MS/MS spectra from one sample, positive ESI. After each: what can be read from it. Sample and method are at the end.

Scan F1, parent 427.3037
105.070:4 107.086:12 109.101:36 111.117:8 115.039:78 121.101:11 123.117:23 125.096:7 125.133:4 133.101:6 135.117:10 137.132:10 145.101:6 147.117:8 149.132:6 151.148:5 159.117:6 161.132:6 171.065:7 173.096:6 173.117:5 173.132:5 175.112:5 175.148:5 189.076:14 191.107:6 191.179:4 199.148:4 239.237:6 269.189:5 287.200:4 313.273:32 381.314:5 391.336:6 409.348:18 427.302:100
Low-mass fragments fit 173.132 C13H17+, 173.117 C9H17O3+, 161.132 C12H17+, 159.117 C12H15+, 151.148 C11H19+, 149.132 C11H17+, 147.117 C11H15+, 145.101 C11H13+, 137.132 C10H17+, 135.117 C10H15+, 133.101 C10H13+, 125.133 C9H17+, 125.096 C8H13O+, 123.117 C9H15+, 115.039 C5H7O3+, 111.117 C8H15+, 109.101 C8H13+, 107.086 C8H11+, 105.070 C8H9+. Formula: undetermined. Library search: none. Retention time: 6.7 min.

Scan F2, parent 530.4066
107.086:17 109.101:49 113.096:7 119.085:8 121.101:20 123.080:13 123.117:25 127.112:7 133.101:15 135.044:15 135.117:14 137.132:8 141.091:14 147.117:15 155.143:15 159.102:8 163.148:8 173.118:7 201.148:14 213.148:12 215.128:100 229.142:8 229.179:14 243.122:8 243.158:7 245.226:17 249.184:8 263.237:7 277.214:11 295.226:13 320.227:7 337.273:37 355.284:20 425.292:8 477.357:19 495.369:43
Low-mass fragments fit 173.118 C9H17O3+, 163.148 C12H19+, 159.102 C8H15O3+, 155.143 C10H19O+, 147.117 C11H15+, 141.091 C8H13O2+, 137.132 C10H17+, 135.117 C10H15+, 133.101 C10H13+, 127.112 C8H15O+, 123.117 C9H15+, 123.080 C8H11O+, 119.085 C9H11+, 113.096 C7H13O+, 109.101 C8H13+, 107.086 C8H11+. Formula: undetermined. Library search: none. Retention time: 6.6 min.

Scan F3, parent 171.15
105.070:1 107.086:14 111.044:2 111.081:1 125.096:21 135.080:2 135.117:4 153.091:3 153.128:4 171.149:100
Low-mass fragments fit 125.096 C8H13O+, 111.081 C7H11O+. Formula: undetermined. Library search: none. Retention time: 6.6 min.

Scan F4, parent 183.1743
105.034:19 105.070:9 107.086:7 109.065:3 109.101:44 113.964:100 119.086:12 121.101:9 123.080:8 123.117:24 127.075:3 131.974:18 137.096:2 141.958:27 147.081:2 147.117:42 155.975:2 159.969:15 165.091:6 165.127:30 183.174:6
Low-mass fragments fit 123.117 C9H15+, 109.101 C8H13+. Formula: undetermined. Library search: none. Retention time: 5.7 min.

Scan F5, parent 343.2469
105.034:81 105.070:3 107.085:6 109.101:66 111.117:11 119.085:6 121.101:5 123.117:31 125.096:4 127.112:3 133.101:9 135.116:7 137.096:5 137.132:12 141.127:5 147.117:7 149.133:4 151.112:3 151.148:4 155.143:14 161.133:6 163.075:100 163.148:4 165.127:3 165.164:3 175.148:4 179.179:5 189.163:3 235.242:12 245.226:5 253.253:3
Low-mass fragments fit 161.133 C12H17+, 155.143 C10H19O+, 147.117 C11H15+, 137.132 C10H17+, 135.116 C10H15+, 133.101 C10H13+, 123.117 C9H15+, 119.085 C9H11+, 111.117 C8H15+, 109.101 C8H13+, 107.085 C8H11+. Formula: undetermined. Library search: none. Retention time: 5.8 min.

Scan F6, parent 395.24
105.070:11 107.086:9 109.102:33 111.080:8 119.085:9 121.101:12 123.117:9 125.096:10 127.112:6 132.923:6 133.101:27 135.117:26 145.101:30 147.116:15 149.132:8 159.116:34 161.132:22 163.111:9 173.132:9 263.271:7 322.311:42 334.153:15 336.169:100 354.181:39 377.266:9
Low-mass fragments fit 173.132 C13H17+, 163.111 C11H15O+, 161.132 C12H17+, 159.116 C12H15+, 147.116 C11H15+, 145.101 C11H13+, 135.117 C10H15+, 133.101 C10H13+, 127.112 C8H15O+, 125.096 C8H13O+, 123.117 C9H15+, 119.085 C9H11+, 111.080 C7H11O+, 109.102 C8H13+, 107.086 C8H11+, 105.070 C8H9+. Formula: undetermined. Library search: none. Retention time: 5.5 min.

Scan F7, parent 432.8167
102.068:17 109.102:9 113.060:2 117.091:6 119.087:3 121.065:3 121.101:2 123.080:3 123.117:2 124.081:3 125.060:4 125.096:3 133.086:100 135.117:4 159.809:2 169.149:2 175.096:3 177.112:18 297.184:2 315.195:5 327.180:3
Low-mass fragments fit 133.086 C6H13O3+, 117.091 C6H13O2+, 109.102 C8H13+. Possible markers: 133.086 (polyethylene glycol unit). Formula: undetermined. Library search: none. Retention time: 5.6 min.

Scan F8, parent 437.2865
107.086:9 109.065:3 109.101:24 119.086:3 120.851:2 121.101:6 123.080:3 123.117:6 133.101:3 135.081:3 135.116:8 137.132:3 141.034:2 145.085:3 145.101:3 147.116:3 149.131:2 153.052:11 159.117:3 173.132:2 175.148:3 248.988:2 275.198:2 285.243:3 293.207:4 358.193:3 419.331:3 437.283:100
Low-mass fragments fit 173.132 C13H17+, 159.117 C12H15+, 147.116 C11H15+, 145.101 C11H13+, 137.132 C10H17+, 135.116 C10H15+, 135.081 C9H11O+, 133.101 C10H13+, 123.117 C9H15+, 123.080 C8H11O+, 119.086 C9H11+, 109.101 C8H13+, 109.065 C7H9O+, 107.086 C8H11+. Formula: undetermined. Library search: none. Retention time: 6.5 min.

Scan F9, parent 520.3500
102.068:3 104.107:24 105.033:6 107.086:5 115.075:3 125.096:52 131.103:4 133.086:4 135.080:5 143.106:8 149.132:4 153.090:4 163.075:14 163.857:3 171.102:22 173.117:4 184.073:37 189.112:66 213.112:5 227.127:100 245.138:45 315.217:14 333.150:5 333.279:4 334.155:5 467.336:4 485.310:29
Low-mass fragments fit 171.102 C9H15O3+, 143.106 C8H15O2+, 125.096 C8H13O+, 107.086 C8H11+, 104.107 C5H14NO+. Possible markers: 104.107 (choline). Formula: undetermined. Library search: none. Retention time: 5.5 min.

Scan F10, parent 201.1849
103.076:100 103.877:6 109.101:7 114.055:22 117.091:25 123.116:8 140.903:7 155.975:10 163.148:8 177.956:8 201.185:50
Low-mass fragments fit 117.091 C6H13O2+, 103.076 C5H11O2+. Formula: undetermined. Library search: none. Retention time: 5.7 min.

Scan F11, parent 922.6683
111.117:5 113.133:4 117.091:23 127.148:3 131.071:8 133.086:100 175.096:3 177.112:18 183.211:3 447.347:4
Low-mass fragments fit 133.086 C6H13O3+, 131.071 C6H11O3+, 117.091 C6H13O2+, 111.117 C8H15+. Possible markers: 133.086 (polyethylene glycol unit). Formula: undetermined. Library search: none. Retention time: 6.0 min.

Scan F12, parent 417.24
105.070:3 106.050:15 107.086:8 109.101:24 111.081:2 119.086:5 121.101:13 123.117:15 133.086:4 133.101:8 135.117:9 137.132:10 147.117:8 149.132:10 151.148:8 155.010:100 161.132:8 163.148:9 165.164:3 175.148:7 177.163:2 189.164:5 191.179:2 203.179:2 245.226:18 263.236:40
Low-mass fragments fit 163.148 C12H19+, 161.132 C12H17+, 151.148 C11H19+, 149.132 C11H17+, 147.117 C11H15+, 137.132 C10H17+, 135.117 C10H15+, 133.101 C10H13+, 123.117 C9H15+, 109.101 C8H13+, 107.086 C8H11+, 106.050 C3H8NO3+. Formula: undetermined. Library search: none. Retention time: 6.1 min.

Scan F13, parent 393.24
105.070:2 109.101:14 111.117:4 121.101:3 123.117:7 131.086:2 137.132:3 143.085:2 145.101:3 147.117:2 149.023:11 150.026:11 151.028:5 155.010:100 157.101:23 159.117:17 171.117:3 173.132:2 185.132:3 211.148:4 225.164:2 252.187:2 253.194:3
Low-mass fragments fit 159.117 C12H15+, 157.101 C12H13+, 123.117 C9H15+, 109.101 C8H13+. Formula: undetermined. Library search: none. Retention time: 6.5 min.

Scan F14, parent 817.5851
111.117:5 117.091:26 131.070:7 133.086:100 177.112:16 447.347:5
Low-mass fragments fit 133.086 C6H13O3+, 131.070 C6H11O3+, 117.091 C6H13O2+, 111.117 C8H15+. Possible markers: 133.086 (polyethylene glycol unit). Formula: undetermined. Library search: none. Retention time: 6.0 min.

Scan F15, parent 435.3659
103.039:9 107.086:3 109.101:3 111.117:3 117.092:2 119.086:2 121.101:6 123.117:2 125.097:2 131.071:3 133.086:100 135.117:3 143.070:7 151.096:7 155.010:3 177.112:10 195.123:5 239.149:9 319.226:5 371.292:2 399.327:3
Low-mass fragments fit 151.096 C6H15O4+, 143.070 C7H11O3+, 133.086 C6H13O3+, 103.039 C4H7O3+. Possible markers: 133.086 (polyethylene glycol unit). Formula: undetermined. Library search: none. Retention time: 6.3 min.

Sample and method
Listed for the study as a whole: Homo sapiens, Felis catus
Mass spectrometer: qExactive
This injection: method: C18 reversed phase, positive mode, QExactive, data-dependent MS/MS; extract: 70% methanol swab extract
Study: Fermentation Festival Samples GNPS
Keywords: Fermentation
